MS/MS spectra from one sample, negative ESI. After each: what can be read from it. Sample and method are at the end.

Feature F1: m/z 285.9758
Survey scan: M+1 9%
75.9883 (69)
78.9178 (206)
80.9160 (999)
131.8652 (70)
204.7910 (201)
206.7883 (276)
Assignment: Reads as inorganic or metal-containing ion. Estimated probability 0.80. Retention 1.4 min. CE 57.

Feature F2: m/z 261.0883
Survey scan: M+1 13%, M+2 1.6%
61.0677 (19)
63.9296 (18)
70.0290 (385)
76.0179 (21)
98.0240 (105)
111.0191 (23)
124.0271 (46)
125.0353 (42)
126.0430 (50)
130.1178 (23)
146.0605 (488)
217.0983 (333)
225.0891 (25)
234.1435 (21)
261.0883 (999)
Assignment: [M-H]- of C13H14N2O4; a weak lead is O=C(O)CC1NC(=O)C(Cc2ccccc2)NC1=O or something close to it. Likely class: Carboxylic acids and derivatives. Estimated probability 0.67. Retention 1.4 min. CE 57.
Fragment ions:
  70.0290 = C3H4NO- (C10H9NO3 lost)
  98.0240 = C4H4NO2- (C9H9NO2 lost)
  111.0191 = C4H3N2O2- (C9H10O2 lost)
  125.0353 = C5H5N2O2- (C8H8O2 lost)
  146.0605 = C9H8NO- (C4H5NO3 lost)
  217.0983 = C12H13N2O2- (CO2 lost)
  261.0883 = C13H13N2O4- (precursor)
Chance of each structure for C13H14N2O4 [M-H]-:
  67% O=C(O)CC1NC(=O)C(Cc2ccccc2)NC1=O
  5% 6-amino-3-benzyl-1,4-oxazocane-2,5,8-trione, NC1CC(=O)OC(=O)C(Cc2ccccc2)NC1=O
  28% not listed

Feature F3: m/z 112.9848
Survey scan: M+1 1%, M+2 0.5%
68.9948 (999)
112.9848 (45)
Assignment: Likely Trifluoroacetic acid, O=C(O)C(F)(F)F (C2HF3O2, [M-H]-). Likely class: Carboxylic acids and derivatives. A better scan would help confirm this. Estimated probability 0.77. Retention 1.4 min. CE 57.
Fragment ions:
  68.9948 = CF3- (CO2 lost)
  112.9848 = C2F3O2- (precursor)
Chance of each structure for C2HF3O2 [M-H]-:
  77% Trifluoroacetic acid, O=C(O)C(F)(F)F
  23% not listed

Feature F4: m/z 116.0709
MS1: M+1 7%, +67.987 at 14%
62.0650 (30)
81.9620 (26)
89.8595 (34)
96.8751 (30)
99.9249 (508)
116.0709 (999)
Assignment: Best ion formula, uncertain: C5H10NO2-. May be an in-source fragment. Retention 1.4 min. CE 57.

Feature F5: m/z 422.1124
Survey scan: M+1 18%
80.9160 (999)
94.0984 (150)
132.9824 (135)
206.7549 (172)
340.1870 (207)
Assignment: Best ion formula, uncertain: C17H23BrN7O-. The selected precursor is its M+2 isotope peak. Retention 1.4 min. CE 57.

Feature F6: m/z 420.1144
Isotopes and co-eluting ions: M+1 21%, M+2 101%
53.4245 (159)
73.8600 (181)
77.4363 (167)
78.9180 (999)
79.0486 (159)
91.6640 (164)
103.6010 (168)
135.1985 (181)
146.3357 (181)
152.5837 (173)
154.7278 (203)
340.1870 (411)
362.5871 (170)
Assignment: Best ion formula, uncertain: C17H23BrN7O-. Much of the strong signal is not assigned to this ion. Retention 1.4 min. CE 57.

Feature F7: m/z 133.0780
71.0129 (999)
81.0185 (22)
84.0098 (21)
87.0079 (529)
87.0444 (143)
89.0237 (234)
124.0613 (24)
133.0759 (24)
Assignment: Not annotated. The spectrum may be mixed. Retention 1.4 min. CE 57.

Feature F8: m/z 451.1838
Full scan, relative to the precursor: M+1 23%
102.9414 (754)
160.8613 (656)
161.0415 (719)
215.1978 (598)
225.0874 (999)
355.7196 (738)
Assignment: Composition C20H27N4O8-; not identified further. This ion alone may not settle the call. Much of the strong signal is not assigned to this ion. Retention 1.4 min. CE 57.

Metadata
MS platform: Thermo Q Exactive HF hybrid Orbitrap
Run details: dose: 20 µM; treatment: Quetiapinefumarate; run type: medium control; material: bacterial growth medium; medium: Brain Heart Infusion; sample source: bacterial growth media
Study: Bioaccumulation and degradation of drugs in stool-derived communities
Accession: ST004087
